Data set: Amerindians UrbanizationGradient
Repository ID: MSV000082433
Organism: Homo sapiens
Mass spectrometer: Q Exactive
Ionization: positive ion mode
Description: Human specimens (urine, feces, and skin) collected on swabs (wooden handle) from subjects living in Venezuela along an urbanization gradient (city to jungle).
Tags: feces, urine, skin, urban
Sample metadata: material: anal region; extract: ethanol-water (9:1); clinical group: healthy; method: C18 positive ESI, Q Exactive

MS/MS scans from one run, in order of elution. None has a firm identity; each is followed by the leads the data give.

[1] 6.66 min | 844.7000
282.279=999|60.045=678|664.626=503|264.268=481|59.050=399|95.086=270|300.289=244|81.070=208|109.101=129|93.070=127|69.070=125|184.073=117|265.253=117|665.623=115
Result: Small ions: 109.101 C8H13+, 95.086 C7H11+, 93.070 C7H9+, 81.070 C6H9+, 69.070 C5H9+, 60.045 C2H6NO+, 59.050 C3H7O+.

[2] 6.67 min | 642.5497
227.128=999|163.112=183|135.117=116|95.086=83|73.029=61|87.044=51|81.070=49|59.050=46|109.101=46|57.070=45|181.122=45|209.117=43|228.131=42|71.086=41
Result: Small ions: 135.117 C10H15+, 95.086 C7H11+, 87.044 C4H7O2+, 73.029 C3H5O2+.

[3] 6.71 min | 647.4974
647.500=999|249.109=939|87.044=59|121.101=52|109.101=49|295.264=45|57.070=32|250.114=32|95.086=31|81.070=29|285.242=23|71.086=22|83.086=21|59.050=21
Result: Small ions: 109.101 C8H13+, 87.044 C4H7O2+. Ranked ion formulas (unconfirmed): C38H67N2O6+ 0.21.

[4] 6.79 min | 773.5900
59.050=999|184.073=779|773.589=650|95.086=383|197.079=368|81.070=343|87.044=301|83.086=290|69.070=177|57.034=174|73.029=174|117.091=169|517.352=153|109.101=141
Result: Small ions: 109.101 C8H13+, 95.086 C7H11+, 87.044 C4H7O2+, 83.086 C6H11+, 81.070 C6H9+, 73.029 C3H5O2+, 69.070 C5H9+, 59.050 C3H7O+, 57.034 C3H5O+.

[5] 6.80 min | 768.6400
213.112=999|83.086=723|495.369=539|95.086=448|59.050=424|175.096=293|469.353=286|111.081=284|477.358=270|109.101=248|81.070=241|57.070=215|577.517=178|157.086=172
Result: Small ions: 109.101 C8H13+, 95.086 C7H11+, 83.086 C6H11+, 81.070 C6H9+, 59.050 C3H7O+, 57.070 C4H9+.

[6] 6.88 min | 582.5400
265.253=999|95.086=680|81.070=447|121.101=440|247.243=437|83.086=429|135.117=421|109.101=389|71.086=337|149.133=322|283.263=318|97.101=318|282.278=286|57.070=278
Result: Small ions: 149.133 C11H17+, 135.117 C10H15+, 109.101 C8H13+, 97.101 C7H13+, 95.086 C7H11+, 83.086 C6H11+, 81.070 C6H9+, 71.086 C5H11+, 57.070 C4H9+.

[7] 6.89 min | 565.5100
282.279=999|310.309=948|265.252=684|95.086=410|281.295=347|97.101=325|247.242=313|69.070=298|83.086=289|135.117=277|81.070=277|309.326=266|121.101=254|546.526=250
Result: Small ions: 135.117 C10H15+, 97.101 C7H13+, 95.086 C7H11+, 83.086 C6H11+, 81.070 C6H9+, 69.070 C5H9+. Ranked ion formulas (unconfirmed): C38H65N2O+ 0.23.

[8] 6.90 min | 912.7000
197.081=999 C10H13O4+|81.070=363 C6H9+|95.086=327 C7H11+|109.101=272 C8H13+|107.086=257 C8H11+|121.101=237|105.070=182 C8H9+|135.117=177 C10H15+|119.086=169 C9H11+|147.117=155 C11H15+|123.117=148 C9H15+|161.133=135 C12H17+|93.070=129 C7H9+|69.070=126 C5H9+
Result: C59H94NO6+; most likely C59H90O6 as [M+NH4]+. No structure assigned. Estimated probability 0.78.
